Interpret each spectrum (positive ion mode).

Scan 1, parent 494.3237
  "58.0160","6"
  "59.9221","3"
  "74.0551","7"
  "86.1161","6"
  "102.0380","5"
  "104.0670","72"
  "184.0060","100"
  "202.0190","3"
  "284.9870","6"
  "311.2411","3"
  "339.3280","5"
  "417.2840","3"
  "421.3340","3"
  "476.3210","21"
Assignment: Ion formula probably C24H49NO7P+. It comes off at 981 s.

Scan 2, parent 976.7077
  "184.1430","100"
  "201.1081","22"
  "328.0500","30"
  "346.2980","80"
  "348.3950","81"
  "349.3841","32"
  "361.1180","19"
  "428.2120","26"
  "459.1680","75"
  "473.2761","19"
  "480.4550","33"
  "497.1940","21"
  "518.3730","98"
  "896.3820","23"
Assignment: Ion formula probably C48H104N3O12P2+. This ion alone may not settle the call. Estimated probability 0.51. It comes off at 981 s.
Fragment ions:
  184.1430 = C9H18N3O+

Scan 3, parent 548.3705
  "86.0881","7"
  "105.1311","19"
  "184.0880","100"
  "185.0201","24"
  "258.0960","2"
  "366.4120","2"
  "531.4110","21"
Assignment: Ion formula probably C28H55NO7P+. Estimated probability 0.53. It comes off at 981 s.
Fragment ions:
  185.0201 = C4H10O6P+

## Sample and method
Sample origin: Homo sapiens
Acquired on: Orbitrap Eclipse
Study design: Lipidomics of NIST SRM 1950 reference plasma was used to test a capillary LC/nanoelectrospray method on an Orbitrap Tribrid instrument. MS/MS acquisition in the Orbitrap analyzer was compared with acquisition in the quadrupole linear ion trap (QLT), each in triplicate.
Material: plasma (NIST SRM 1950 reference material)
Method: MS/MS in quadrupole linear ion trap
Study: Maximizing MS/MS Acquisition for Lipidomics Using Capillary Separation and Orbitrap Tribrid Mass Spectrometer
Keywords: lipidomics, nanoLC, tribrid instrument
MassIVE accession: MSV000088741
